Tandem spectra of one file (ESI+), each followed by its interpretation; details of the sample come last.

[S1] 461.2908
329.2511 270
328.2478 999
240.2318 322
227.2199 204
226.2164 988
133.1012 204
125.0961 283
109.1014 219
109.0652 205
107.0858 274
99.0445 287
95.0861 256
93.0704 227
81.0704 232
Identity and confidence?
Fragments with one fitting formula: 109.1014 C8H13+, 109.0652 C7H9O+, 107.0858 C8H11+, 99.0445 C5H7O2+, 95.0861 C7H11+, 93.0704 C7H9+, 81.0704 C6H9+. No formula scored well. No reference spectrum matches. Eluted at 4.3 min.

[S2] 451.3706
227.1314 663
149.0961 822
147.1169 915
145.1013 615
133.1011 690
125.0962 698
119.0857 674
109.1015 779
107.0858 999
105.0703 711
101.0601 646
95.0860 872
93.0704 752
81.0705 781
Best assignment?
Fragments with one fitting formula: 147.1169 C11H15+, 145.1013 C11H13+, 119.0857 C9H11+, 109.1015 C8H13+, 107.0858 C8H11+, 105.0703 C8H9+, 101.0601 C5H9O2+, 95.0860 C7H11+, 93.0704 C7H9+, 81.0705 C6H9+. Ranked ion formulas (unconfirmed): C28H52O2P+ (86% of fragment height). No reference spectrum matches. Eluted at 4.1 min.

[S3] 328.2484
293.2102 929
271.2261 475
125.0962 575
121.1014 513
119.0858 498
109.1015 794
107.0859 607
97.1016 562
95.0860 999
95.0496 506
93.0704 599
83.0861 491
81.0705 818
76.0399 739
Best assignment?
Ion C18H34NO4+, likely [M+H]+ of C18H33NO4; structure open. Class: Carboxylic acids and derivatives. Eluted at 4.1 min.
Peaks: 121.1014 = C9H13+ | 119.0858 = C9H11+ | 109.1015 = C8H13+ | 107.0859 = C8H11+ | 97.1016 = C7H13+ | 95.0860 = C7H11+ | 95.0496 = C6H7O+ | 93.0704 = C7H9+ | 83.0861 = C6H11+ | 81.0705 = C6H9+ | 76.0399 = C2H6NO2+

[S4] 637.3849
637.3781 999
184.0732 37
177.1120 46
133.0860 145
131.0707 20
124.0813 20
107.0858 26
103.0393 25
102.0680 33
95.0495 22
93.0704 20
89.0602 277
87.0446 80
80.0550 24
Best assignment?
Fragments with one fitting formula: 131.0707 C6H11O3+, 107.0858 C8H11+, 103.0393 C4H7O3+, 95.0495 C6H7O+, 93.0704 C7H9+, 89.0602 C4H9O2+, 87.0446 C4H7O2+. No formula scored well. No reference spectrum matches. Eluted at 3.7 min.

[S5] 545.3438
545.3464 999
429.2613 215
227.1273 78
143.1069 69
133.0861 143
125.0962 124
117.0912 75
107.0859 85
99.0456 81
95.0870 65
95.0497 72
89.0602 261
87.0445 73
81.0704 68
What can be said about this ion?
Tentative composition C30H50NaO7+. A better scan would help confirm this. Eluted at 4.0 min.
Peaks: 545.3464 = precursor | 429.2613 = C24H38NaO5+ loss of C6H12O2 | 227.1273 = C12H19O4+ | 143.1069 = C8H15O2+ | 117.0912 = C6H13O2+ | 107.0859 = C8H11+ | 95.0497 = C6H7O+ | 87.0445 = C4H7O2+ | 81.0704 = C6H9+

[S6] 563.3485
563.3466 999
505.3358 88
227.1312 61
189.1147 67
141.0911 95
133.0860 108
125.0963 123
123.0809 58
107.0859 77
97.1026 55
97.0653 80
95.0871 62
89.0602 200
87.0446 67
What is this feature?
Fragments with one fitting formula: 141.0911 C8H13O2+, 107.0859 C8H11+, 97.0653 C6H9O+, 89.0602 C4H9O2+, 87.0446 C4H7O2+. No formula scored well. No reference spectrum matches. Eluted at 4.1 min.

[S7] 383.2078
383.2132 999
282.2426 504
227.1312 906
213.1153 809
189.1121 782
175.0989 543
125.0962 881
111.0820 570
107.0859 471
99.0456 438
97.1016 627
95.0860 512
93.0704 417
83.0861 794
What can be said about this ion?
Fragments with one fitting formula: 107.0859 C8H11+, 97.1016 C7H13+, 95.0860 C7H11+, 93.0704 C7H9+, 83.0861 C6H11+. No formula scored well. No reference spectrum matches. Eluted at 3.8 min.

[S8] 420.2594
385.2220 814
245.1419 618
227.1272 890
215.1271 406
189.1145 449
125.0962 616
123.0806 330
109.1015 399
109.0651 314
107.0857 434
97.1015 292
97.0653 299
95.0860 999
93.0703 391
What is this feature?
Tentative composition C20H38NO8+. Eluted at 4.0 min.
Peaks: 385.2220 = C20H33O7+ loss of H2O + NH3 | 189.1145 = C12H15NO+• | 109.1015 = C8H13+ | 109.0651 = C7H9O+ | 107.0857 = C8H11+ | 97.1015 = C7H13+ | 97.0653 = C6H9O+ | 95.0860 = C7H11+ | 93.0703 = C7H9+

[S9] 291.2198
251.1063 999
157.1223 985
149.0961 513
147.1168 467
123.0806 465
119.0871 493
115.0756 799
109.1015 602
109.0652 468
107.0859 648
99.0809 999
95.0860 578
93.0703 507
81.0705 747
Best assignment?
Fragments with one fitting formula: 99.0809 C6H11O+, 81.0705 C6H9+. No formula scored well. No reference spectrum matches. Eluted at 3.8 min.

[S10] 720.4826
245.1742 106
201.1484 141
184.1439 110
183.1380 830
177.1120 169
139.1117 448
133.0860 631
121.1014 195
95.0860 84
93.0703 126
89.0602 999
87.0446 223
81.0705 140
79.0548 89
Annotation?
Fragments with one fitting formula: 121.1014 C9H13+, 95.0860 C7H11+, 93.0703 C7H9+, 89.0602 C4H9O2+, 87.0446 C4H7O2+, 81.0705 C6H9+, 79.0548 C6H7+. Ranked ion formulas (unconfirmed): C37H71NO10P+ (96% of fragment height). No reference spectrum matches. Eluted at 3.7 min.

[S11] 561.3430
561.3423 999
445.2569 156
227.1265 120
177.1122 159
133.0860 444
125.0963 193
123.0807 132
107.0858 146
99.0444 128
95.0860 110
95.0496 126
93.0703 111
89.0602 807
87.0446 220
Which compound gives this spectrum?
Tentative composition C32H49O8+. Another ion of the same compound would help confirm this. Eluted at 3.9 min.
Peaks: 561.3423 = precursor | 107.0858 = C8H11+ | 99.0444 = C5H7O2+ | 95.0860 = C7H11+ | 95.0496 = C6H7O+ | 93.0703 = C7H9+ | 87.0446 = C4H7O2+

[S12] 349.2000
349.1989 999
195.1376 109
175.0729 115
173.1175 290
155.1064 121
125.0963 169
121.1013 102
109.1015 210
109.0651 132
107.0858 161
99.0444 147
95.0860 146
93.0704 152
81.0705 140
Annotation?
Fragments with one fitting formula: 173.1175 C9H17O3+, 121.1013 C9H13+, 109.1015 C8H13+, 109.0651 C7H9O+, 107.0858 C8H11+, 99.0444 C5H7O2+, 95.0860 C7H11+, 93.0704 C7H9+, 81.0705 C6H9+. Ranked ion formulas (unconfirmed): C20H29O5+ (91% of fragment height). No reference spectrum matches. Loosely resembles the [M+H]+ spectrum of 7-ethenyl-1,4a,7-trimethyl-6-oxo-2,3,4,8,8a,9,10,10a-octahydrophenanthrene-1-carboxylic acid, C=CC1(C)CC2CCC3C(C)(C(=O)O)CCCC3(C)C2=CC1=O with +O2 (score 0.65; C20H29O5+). Eluted at 3.8 min.

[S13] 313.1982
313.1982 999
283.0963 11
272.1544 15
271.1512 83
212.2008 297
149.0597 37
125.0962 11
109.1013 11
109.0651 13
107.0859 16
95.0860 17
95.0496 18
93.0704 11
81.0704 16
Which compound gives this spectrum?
Tentative composition C15H30NaO5+. Another ion of the same compound would help confirm this. Eluted at 3.7 min.

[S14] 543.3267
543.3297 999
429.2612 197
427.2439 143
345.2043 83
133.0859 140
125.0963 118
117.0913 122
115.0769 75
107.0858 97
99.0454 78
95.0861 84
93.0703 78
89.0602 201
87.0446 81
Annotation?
Fragments with one fitting formula: 117.0913 C6H13O2+, 107.0858 C8H11+, 95.0861 C7H11+, 93.0703 C7H9+, 89.0602 C4H9O2+, 87.0446 C4H7O2+. Ranked ion formulas (unconfirmed): C27H47N2O9+ (87% of fragment height). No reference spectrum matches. Eluted at 4.1 min.

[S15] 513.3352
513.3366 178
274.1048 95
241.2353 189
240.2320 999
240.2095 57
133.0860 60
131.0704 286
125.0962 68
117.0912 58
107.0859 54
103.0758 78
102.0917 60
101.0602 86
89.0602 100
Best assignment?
Fragments with one fitting formula: 131.0704 C6H11O3+, 117.0912 C6H13O2+, 107.0859 C8H11+, 103.0758 C5H11O2+, 102.0917 C5H12NO+, 101.0602 C5H9O2+, 89.0602 C4H9O2+. No formula scored well. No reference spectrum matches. Eluted at 4.0 min.

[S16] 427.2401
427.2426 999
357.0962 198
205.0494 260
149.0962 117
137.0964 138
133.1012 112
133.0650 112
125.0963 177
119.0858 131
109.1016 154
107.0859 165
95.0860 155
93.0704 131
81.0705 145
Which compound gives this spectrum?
Fragments with one fitting formula: 149.0962 C10H13O+, 137.0964 C9H13O+, 119.0858 C9H11+, 109.1016 C8H13+, 107.0859 C8H11+, 95.0860 C7H11+, 93.0704 C7H9+, 81.0705 C6H9+. No formula scored well. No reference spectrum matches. Eluted at 4.2 min.

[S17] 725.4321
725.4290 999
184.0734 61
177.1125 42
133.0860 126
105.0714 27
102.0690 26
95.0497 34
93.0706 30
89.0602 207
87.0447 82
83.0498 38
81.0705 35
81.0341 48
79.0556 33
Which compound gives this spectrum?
Tentative composition C33H66NaO15+. Another ion of the same compound would help confirm this. Eluted at 3.7 min.
Peaks: 725.4290 = precursor | 184.0734 = C9H12O4+• | 177.1125 = C8H17O4+ | 95.0497 = C6H7O+ | 93.0706 = C7H9+ | 89.0602 = C4H9O2+ | 87.0447 = C4H7O2+ | 83.0498 = C5H7O+ | 81.0705 = C6H9+ | 81.0341 = C5H5O+

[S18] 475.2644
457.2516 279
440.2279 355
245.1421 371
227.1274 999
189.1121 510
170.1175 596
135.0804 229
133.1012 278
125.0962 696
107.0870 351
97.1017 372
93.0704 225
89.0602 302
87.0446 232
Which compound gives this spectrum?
Neutral losses: H2O + NH3 to 440.2279. Ranked ion formulas (unconfirmed): C22H39N2O9+ (86% of fragment height). If right, neutral C22H38N2O9, [M+H]+. If C22H39N2O9+: assigned ions: 440.2279 C22H34NO8+, 227.1274 C12H19O4+, 189.1121 C9H17O4+, 170.1175 C9H16NO2+, 135.0804 C9H11O+, 97.1017 C7H13+, 93.0704 C7H9+, 89.0602 C4H9O2+, 87.0446 C4H7O2+. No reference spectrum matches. Eluted at 3.9 min.

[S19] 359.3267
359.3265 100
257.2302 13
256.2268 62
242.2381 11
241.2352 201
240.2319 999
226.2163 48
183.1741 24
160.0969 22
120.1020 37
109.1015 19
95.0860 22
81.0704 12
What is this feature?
Likely CCCCCCCCCCCC(=O)NCCC[N+](C)(C)CC(O)CO or a close isomer (C20H43N2O3, [M]+). Class: Fatty Acyls. Eluted at 4.2 min.
Peaks: 359.3265 = precursor | 256.2268 = C15H30NO2+ loss of C5H13NO | 240.2319 = C15H30NO+ loss of C5H13NO2 | 226.2163 = C14H28NO+ loss of C6H15NO2
Candidates for C20H43N2O3 [M]+, with the chance of each: CCCCCCCCCCCC(=O)NCCC[N+](C)(C)CC(O)CO, p=0.72 | none of these, p=0.28

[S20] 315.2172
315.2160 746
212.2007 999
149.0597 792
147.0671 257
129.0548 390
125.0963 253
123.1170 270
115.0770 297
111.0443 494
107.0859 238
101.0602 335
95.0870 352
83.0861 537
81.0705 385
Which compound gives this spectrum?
Ion formula C17H31O5+; adduct and structure open. A better scan would help confirm this. Eluted at 3.9 min.
Peaks: 315.2160 = precursor | 149.0597 = C9H9O2+ loss of C8H22O3 | 129.0548 = C6H9O3+ loss of C11H22O2 | 123.1170 = C9H15+ loss of C8H16O5 | 111.0443 = C6H7O2+ | 107.0859 = C8H11+ | 101.0602 = C5H9O2+ | 83.0861 = C6H11+ | 81.0705 = C6H9+

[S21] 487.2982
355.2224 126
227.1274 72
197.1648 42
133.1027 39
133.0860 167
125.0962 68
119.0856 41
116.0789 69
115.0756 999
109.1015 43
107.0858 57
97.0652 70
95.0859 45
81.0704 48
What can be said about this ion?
Fragments with one fitting formula: 115.0756 C6H11O2+, 107.0858 C8H11+, 97.0652 C6H9O+. No formula scored well. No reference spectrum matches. Eluted at 4.2 min.

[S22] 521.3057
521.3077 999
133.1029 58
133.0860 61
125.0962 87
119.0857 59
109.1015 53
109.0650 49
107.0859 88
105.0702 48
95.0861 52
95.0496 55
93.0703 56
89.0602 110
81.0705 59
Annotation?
Tentative composition C27H46NaO8+. The call may need more than this one scan. Eluted at 3.9 min.
Peaks: 521.3077 = precursor | 119.0857 = C9H11+ | 109.1015 = C8H13+ | 109.0650 = C7H9O+ | 107.0859 = C8H11+ | 105.0702 = C8H9+ | 95.0861 = C7H11+ | 95.0496 = C6H7O+ | 93.0703 = C7H9+ | 81.0705 = C6H9+
Candidates for C27H46O8 [M+Na]+, with the chance of each: 2,3-diacetyloxypropyl 12-acetyloxyoctadec-9-enoate, CCCCCCC(CC=CCCCCCCCC(=O)OCC(COC(C)=O)OC(C)=O)OC(C)=O, p=0.12 | 2,3-diacetyloxypropyl (E)-3-acetyloxyoctadec-9-enoate, CCCCCCCCC=CCCCCCC(CC(=O)OCC(COC(C)=O)OC(C)=O)OC(C)=O, p=0.08 | none of these, p=0.80

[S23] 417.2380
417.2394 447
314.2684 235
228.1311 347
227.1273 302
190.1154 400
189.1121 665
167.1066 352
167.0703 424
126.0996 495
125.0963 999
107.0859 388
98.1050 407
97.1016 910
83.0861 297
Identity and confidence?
Fragments with one fitting formula: 107.0859 C8H11+, 97.1016 C7H13+, 83.0861 C6H11+. Ranked ion formulas (unconfirmed): C23H33N2O5+ (67% of fragment height). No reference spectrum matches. Eluted at 4.0 min.

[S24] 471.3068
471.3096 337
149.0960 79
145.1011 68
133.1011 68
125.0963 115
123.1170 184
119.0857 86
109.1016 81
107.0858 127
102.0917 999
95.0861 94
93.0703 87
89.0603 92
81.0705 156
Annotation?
Tentative composition C24H43N2O7+. A better scan would help confirm this. Eluted at 3.9 min.
Peaks: 471.3096 = precursor | 149.0960 = C10H13O+ | 145.1011 = C11H13+ | 123.1170 = C9H15+ | 119.0857 = C9H11+ | 109.1016 = C8H13+ | 107.0858 = C8H11+ | 102.0917 = C5H12NO+ | 95.0861 = C7H11+ | 93.0703 = C7H9+ | 81.0705 = C6H9+

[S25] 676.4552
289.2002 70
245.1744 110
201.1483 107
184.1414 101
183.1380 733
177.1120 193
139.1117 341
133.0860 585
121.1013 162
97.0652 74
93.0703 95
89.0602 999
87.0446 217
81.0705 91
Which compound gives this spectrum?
Fragments with one fitting formula: 121.1013 C9H13+, 97.0652 C6H9O+, 93.0703 C7H9+, 89.0602 C4H9O2+, 87.0446 C4H7O2+, 81.0705 C6H9+. No formula scored well. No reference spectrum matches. Eluted at 3.7 min.

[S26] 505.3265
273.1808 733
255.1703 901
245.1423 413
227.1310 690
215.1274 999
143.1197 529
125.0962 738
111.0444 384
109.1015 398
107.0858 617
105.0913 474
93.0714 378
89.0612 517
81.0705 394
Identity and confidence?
Fragments with one fitting formula: 111.0444 C6H7O2+, 109.1015 C8H13+, 107.0858 C8H11+, 105.0913 C5H13O2+, 81.0705 C6H9+. No formula scored well. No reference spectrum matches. Eluted at 4.2 min.

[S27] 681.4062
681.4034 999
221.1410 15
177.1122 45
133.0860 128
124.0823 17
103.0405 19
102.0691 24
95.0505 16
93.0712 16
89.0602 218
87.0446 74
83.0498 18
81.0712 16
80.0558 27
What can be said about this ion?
Tentative composition C31H62NaO14+. Another ion of the same compound would help confirm this. Eluted at 3.7 min.
Peaks: 681.4034 = precursor | 177.1122 = C8H17O4+ | 89.0602 = C4H9O2+ | 87.0446 = C4H7O2+ | 83.0498 = C5H7O+

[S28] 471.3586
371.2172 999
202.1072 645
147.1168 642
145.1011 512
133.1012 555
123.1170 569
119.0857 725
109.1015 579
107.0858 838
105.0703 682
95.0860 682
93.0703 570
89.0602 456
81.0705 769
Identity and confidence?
Fragments with one fitting formula: 147.1168 C11H15+, 145.1011 C11H13+, 123.1170 C9H15+, 119.0857 C9H11+, 109.1015 C8H13+, 107.0858 C8H11+, 105.0703 C8H9+, 95.0860 C7H11+, 93.0703 C7H9+, 89.0602 C4H9O2+, 81.0705 C6H9+. No formula scored well. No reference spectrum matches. Eluted at 3.8 min.

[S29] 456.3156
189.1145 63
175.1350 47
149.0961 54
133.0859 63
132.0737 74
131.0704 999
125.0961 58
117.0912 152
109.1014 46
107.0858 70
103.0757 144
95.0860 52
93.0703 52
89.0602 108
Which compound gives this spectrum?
Ion C21H46NO9+, likely [M+NH4]+ of C21H42O9; structure open. A better scan would help confirm this. Eluted at 3.7 min.
Peaks: 149.0961 = C10H13O+ | 131.0704 = C6H11O3+ | 117.0912 = C6H13O2+ | 109.1014 = C8H13+ | 107.0858 = C8H11+ | 103.0757 = C5H11O2+ | 95.0860 = C7H11+ | 93.0703 = C7H9+ | 89.0602 = C4H9O2+

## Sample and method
Organism: Homo sapiens
Mass spectrometer: Q Exactive
Study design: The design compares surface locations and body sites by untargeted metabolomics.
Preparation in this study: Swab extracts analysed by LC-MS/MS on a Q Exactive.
This injection: area: right; material: skin swab
Data set: MS Human habitat Group 3
Repository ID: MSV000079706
